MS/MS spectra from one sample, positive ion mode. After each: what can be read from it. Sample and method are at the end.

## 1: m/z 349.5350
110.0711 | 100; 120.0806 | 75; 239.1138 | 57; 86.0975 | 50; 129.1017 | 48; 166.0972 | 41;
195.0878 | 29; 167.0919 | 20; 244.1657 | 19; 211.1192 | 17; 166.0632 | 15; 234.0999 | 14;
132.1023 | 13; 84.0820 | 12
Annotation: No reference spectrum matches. No formula scored well. Small ions: 132.1023 C6H14NO2+, 110.0711 C5H8N3+. RT 3.0 min.

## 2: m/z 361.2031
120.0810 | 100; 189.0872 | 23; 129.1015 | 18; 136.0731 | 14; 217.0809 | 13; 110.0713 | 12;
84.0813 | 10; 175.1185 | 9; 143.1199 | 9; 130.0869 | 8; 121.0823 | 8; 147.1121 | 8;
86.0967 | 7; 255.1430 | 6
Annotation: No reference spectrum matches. No formula scored well. Small ions: 147.1121 C6H15N2O2+, 110.0713 C5H8N3+, 86.0967 C5H12N+, 84.0813 C5H10N+. RT 2.9 min.

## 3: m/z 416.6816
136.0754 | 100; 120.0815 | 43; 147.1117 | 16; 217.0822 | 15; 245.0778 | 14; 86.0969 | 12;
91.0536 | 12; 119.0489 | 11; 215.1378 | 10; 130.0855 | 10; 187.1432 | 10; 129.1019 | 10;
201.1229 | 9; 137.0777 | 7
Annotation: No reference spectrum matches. No formula scored well. Small ions: 136.0754 C8H10NO+, 91.0536 C7H7+, 86.0969 C5H12N+. RT 2.9 min.

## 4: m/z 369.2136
136.0758 | 100 (C8H10NO+); 173.1285 | 62 (C8H17N2O2+); 204.1338 | 61 (C8H18N3O3+); 86.0972 | 44 (C5H12N+); 129.1014 | 38; 120.0816 | 31;
143.1164 | 29; 147.1133 | 21 (C6H15N2O2+); 130.0862 | 21 (C6H12NO2+); 367.1972 | 16; 159.0925 | 14 (C10H11N2+); 244.1648 | 13 (C11H22N3O3+);
110.0701 | 12; 84.0808 | 11 (C5H10N+)
Annotation: Best ion formula, uncertain: C17H29N4O5+. RT 2.9 min.

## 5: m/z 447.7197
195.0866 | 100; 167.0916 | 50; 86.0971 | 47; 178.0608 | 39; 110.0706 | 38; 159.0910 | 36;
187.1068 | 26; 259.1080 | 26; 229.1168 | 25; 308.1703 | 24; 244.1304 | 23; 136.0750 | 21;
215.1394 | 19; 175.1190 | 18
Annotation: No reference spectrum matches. No formula scored well. Small ions: 159.0910 C10H11N2+, 110.0706 C5H8N3+. RT 3.0 min.

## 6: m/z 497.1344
130.0498 | 100 (C5H8NO3+); 148.0387 | 64 (C8H6NO2+); 172.0599 | 39 (C7H10NO4+); 275.0691 | 33; 247.0744 | 31; 179.0486 | 21;
162.0212 | 12; 142.0306 | 11 (C4H6N4S+•); 76.0226 | 10; 189.0313 | 10; 229.0641 | 10; 120.0800 | 9;
136.0775 | 8; 149.0410 | 7
Annotation: Ion C20H25N4O9S+, likely [M+H]+ of C20H24N4O9S; structure open. Likely class: Carboxylic acids and derivatives. RT 3.0 min.
Ranked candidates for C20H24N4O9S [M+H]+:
- CC(=O)NC(CCC(=O)NC(CSC(=O)c1ccccc1NC=O)C(=O)NCC(=O)O)C(=O)O (in silico) 0.10
- not listed 0.90

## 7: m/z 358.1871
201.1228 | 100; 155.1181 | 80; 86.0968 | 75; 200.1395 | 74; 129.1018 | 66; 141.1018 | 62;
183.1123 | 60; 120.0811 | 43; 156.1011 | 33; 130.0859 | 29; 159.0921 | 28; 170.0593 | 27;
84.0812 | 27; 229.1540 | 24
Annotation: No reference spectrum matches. Candidate ion formulas, none certain: C18H24N5O3+ (93% of fragment height). Small ions: 159.0921 C10H11N2+, 155.1181 C8H15N2O+, 141.1018 C7H13N2O+, 130.0859 C6H12NO2+, 86.0968 C5H12N+, 84.0812 C5H10N+. RT 3.0 min.

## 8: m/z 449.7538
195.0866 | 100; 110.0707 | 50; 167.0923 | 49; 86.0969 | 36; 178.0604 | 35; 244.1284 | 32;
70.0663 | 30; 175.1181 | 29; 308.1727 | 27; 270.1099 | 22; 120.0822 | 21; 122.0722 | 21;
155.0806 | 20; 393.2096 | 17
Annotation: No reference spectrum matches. No formula scored well. Small ions: 110.0707 C5H8N3+, 86.0969 C5H12N+. RT 3.0 min.

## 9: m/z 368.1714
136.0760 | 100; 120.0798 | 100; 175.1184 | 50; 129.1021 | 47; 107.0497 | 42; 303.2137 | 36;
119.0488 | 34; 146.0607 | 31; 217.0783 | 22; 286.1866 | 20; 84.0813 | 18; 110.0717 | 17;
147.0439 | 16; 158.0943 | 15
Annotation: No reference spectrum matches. No formula scored well. Small ions: 136.0760 C8H10NO+, 107.0497 C7H7O+, 84.0813 C5H10N+. RT 2.9 min.

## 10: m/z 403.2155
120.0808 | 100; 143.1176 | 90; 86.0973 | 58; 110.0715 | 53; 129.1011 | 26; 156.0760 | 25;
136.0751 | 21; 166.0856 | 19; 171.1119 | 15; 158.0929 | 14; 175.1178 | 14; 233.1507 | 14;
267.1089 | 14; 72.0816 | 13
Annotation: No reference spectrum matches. No formula scored well. Small ions: 156.0760 C6H10N3O2+, 143.1176 C7H15N2O+, 110.0715 C5H8N3+. RT 2.8 min.

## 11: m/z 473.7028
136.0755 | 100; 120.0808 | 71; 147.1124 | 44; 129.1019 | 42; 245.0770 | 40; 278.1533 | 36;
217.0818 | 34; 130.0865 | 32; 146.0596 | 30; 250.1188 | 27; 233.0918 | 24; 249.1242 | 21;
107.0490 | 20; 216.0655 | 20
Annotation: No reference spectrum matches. No formula scored well. Small ions: 147.1124 C6H15N2O2+, 136.0755 C8H10NO+, 130.0865 C6H12NO2+, 107.0490 C7H7O+. RT 3.0 min.

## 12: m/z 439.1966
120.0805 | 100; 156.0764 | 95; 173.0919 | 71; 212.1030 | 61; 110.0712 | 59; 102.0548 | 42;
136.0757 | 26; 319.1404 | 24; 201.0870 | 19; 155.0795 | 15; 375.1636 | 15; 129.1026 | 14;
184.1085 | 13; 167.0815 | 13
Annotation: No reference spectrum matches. No formula scored well. Small ions: 173.0919 C7H13N2O3+, 167.0815 C8H11N2O2+, 156.0764 C6H10N3O2+, 136.0757 C8H10NO+, 110.0712 C5H8N3+, 102.0548 C4H8NO2+. RT 2.8 min.

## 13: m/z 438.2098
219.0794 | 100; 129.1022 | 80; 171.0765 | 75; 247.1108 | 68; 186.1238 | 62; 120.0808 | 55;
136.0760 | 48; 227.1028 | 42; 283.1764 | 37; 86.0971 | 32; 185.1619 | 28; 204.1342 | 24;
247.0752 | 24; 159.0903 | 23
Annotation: Best ion formula, uncertain: C20H33NNaO8+. This ion alone may not settle the call. RT 2.9 min.

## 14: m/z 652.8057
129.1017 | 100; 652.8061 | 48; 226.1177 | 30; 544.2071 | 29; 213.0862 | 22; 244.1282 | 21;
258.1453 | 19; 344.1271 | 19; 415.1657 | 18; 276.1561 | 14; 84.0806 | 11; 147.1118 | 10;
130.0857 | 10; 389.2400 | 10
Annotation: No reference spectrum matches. No formula scored well. Small ions: 84.0806 C5H10N+. RT 2.9 min.

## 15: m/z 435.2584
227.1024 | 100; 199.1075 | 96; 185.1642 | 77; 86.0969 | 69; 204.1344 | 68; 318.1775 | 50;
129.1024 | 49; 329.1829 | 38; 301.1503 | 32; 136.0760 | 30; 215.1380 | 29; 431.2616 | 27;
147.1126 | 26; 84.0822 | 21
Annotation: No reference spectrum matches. No formula scored well. Small ions: 147.1126 C6H15N2O2+, 136.0760 C8H10NO+, 86.0969 C5H12N+. RT 2.9 min.

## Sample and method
Sample origin: Mus musculus
Instrument: impact
Method: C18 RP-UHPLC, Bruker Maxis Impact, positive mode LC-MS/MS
